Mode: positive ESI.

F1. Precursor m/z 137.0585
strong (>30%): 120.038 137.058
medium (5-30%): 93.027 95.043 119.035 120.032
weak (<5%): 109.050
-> Unknown. The spectrum may be mixed. Retention time: 4.9 min. Collision energy 35.

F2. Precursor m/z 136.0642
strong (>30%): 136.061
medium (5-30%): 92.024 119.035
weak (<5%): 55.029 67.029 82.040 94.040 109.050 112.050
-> Unknown. The spectrum may be mixed. Retention time: 4.9 min. Collision energy 35.

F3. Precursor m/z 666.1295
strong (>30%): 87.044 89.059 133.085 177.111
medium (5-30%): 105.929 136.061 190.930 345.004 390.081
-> Unassigned. Retention time: 5.4 min. Collision energy 35.

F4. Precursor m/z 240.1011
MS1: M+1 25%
strong (>30%): 240.101 [C15H14NO2+ (precursor)]
medium (5-30%): 58.950 194.096 [C14H12N+] 195.103 [C14H13N+•]
weak (<5%): 89.060 104.032 144.812 153.835 175.038
-> Tentative composition C15H14NO2+. Retention time: 6.0 min. Collision energy 35.

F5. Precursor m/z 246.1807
strong (>30%): 88.039 [C3H6NO2+] 114.091 [C6H12NO+] 116.070 [C5H10NO2+] 155.117 [C8H15N2O+] 246.180 [C11H24N3O3+ (precursor)]
medium (5-30%): 108.928 113.070 [C5H9N2O+] 127.011 214.154 [C10H20N3O2+]
-> Tentative composition C11H24N3O3+. Retention time: 6.5 min. Collision energy 35.

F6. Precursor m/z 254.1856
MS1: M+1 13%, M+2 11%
strong (>30%): 70.065 [C4H8N+] 112.075 [C6H10NO+] 169.133 [C9H17N2O+]
medium (5-30%): 65.944 87.044 [C4H7O2+] 110.036 110.096 [C7H12N+] 114.091 [C6H12NO+] 124.075 [C7H10NO+] 126.091 [C7H12NO+] 143.117 [C7H15N2O+] 152.088 165.149 176.940 254.185 [C13H24N3O2+ (precursor)]
-> Tentative composition C13H24N3O2+. Retention time: 6.9 min. Collision energy 35.

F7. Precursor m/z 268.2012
strong (>30%): 70.065 [C4H8N+] 110.060 [C6H8NO+] 112.075 [C6H10NO+] 114.091 [C6H12NO+] 138.091 [C8H12NO+] 169.133 [C9H17N2O+] 268.201 [C14H26N3O2+ (precursor)]
medium (5-30%): 55.960 133.029 140.107 [C8H14NO+] 169.125
-> Likely formula C14H25N3O2 ([M+H]+, ion C14H26N3O2+). Retention time: 7.1 min. Collision energy 35.

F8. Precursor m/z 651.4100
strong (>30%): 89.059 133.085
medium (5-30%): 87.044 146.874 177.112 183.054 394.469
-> Unknown. The spectrum may be mixed. Retention time: 7.3 min. Collision energy 35.

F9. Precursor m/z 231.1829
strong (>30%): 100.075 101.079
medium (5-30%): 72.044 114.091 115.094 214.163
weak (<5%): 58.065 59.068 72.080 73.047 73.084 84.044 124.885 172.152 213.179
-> Unknown. The spectrum may be mixed. Retention time: 7.9 min. Collision energy 35.

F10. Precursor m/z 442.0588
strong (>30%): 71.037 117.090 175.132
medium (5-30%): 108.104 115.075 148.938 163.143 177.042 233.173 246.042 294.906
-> Unassigned. The spectrum may be mixed. Retention time: 8.0 min. Collision energy 35.

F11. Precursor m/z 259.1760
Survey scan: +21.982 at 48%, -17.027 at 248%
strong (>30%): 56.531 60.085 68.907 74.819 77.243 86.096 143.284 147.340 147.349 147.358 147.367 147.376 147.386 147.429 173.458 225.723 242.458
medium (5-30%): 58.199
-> The ion is C11H23N4O3+. Another ion of the same compound would help confirm this. Some main peaks are unassigned, so the spectrum may be mixed. Retention time: 8.9 min. Collision energy 35.

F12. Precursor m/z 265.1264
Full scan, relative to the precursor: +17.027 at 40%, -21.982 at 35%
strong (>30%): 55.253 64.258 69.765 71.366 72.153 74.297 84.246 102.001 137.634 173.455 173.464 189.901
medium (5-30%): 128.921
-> Tentative composition C10H18N4NaO3+. A better scan would help confirm this. Some main peaks are unassigned, so the spectrum may be mixed. Retention time: 9.8 min. Collision energy 35.

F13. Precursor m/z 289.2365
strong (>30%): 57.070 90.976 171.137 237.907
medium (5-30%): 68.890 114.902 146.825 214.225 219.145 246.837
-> Tentative composition C16H33O4+. This spectrum alone may not be enough to confirm it. Some main peaks are unassigned, so the spectrum may be mixed. The spectrum may be mixed. Retention time: 13.6 min. Collision energy 35.

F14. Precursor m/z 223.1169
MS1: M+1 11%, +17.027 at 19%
strong (>30%): 73.028 [C3H5O2+] 89.059 [C4H9O2+] 157.068
medium (5-30%): 53.959 54.988
-> Tentative composition C9H19O6+. Retention time: 15.0 min. Collision energy 35.

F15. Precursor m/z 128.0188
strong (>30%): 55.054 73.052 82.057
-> Likely inorganic or metal-containing ion. A better scan would help confirm this. The spectrum may be mixed. Retention time: 15.0 min. Collision energy 35.

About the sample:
Species: Homo sapiens
Instrument: Obitrap ID-X Tribrid
Study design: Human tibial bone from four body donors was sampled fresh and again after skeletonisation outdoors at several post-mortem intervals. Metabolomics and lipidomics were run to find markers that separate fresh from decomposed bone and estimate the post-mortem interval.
Decomposition stage: Fresh
Method: HILIC, positive ESI, metabolomics
Time: 2-10 days (fresh, pre-placement)
Material: tibial bone
Clinical group: deceased body donor
Study: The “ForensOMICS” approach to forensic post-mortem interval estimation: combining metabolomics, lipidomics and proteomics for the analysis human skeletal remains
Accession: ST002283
